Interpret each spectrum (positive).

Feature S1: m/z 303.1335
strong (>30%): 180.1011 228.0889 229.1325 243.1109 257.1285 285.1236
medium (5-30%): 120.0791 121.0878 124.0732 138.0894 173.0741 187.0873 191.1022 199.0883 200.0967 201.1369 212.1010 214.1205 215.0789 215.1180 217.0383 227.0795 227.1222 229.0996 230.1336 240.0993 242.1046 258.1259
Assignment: Composition C16H19N2O4+; not identified further. A better scan would help confirm this. RT = 3.8 min

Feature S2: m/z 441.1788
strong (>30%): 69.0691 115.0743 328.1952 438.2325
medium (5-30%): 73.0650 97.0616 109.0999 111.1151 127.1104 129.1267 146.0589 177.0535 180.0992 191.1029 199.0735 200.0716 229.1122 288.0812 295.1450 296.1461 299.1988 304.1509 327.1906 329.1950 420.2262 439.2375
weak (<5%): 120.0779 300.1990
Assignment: Small ions: 129.1267 C8H17O+, 111.1151 C8H15+, 109.0999 C8H13+, 73.0650 C4H9O+, 69.0691 C5H9+. RT = 3.9 min

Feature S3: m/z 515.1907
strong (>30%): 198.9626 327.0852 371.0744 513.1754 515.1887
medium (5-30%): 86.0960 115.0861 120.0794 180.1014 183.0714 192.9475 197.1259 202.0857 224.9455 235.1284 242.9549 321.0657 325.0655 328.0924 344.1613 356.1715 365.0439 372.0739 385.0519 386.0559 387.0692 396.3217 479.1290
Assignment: Small ions: 120.0794 C8H10N+, 115.0861 C5H11N2O+, 86.0960 C5H12N+. RT = 4.0 min

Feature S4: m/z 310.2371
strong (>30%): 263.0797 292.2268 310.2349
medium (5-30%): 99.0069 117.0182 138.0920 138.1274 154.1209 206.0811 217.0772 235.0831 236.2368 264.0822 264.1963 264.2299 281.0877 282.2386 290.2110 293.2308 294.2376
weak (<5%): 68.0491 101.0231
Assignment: Ion formula probably C18H32NO3+. The call may need more than this one scan. RT = 4.0 min

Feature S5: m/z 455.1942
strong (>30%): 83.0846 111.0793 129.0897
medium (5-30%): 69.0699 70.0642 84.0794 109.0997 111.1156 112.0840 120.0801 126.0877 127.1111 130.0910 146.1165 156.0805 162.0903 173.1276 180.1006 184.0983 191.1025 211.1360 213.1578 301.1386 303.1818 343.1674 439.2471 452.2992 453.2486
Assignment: Small ions: 146.1165 C7H16NO2+, 127.1111 C8H15O+, 120.0801 C8H10N+, 111.1156 C8H15+, 109.0997 C8H13+, 84.0794 C5H10N+, 83.0846 C6H11+, 70.0642 C4H8N+, 69.0699 C5H9+. RT = 4.0 min

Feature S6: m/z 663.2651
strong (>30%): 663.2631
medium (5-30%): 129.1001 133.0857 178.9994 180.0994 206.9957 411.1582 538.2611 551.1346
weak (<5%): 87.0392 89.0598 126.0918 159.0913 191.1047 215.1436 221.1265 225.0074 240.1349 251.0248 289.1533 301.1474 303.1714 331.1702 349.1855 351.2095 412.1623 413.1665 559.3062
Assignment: Small ions: 133.0857 C6H13O3+, 89.0598 C4H9O2+. RT = 4.7 min

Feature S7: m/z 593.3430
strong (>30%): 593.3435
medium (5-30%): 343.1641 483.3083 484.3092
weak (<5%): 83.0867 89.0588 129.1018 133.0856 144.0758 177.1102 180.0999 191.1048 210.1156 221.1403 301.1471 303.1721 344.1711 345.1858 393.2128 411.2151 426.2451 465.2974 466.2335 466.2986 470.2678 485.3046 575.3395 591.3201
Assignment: Small ions: 133.0856 C6H13O3+, 129.1018 C6H13N2O+, 89.0588 C4H9O2+. RT = 4.9 min

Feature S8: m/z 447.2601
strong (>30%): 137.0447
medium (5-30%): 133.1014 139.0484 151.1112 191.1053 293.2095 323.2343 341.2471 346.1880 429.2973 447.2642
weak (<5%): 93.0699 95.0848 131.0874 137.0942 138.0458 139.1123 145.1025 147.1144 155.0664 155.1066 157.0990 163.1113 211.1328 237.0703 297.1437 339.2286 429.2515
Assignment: Ion formula probably C23H35N4O5+. The call may need more than this one scan. (p = 0.53). RT = 5.0 min.
Peak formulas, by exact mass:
  93.0699 = C7H9+
  137.0447 = C5H5N4O+
  151.1112 = C10H15O+
  191.1053 = C12H15O2+
  293.2095 = C18H29O3+
  346.1880 = C22H24N3O+

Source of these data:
Organism or sample type: Homo sapiens
Mass spectrometer: maXis
Preparation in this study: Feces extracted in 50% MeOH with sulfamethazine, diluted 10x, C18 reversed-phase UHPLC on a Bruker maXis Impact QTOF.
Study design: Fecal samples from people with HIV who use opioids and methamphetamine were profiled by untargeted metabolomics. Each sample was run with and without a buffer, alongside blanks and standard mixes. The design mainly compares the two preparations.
Method: C18 RP-UHPLC, Bruker maXis Impact
Treatment: no buffer
Extract: 50% methanol
Clinical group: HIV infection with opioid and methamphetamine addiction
Material: feces
Title: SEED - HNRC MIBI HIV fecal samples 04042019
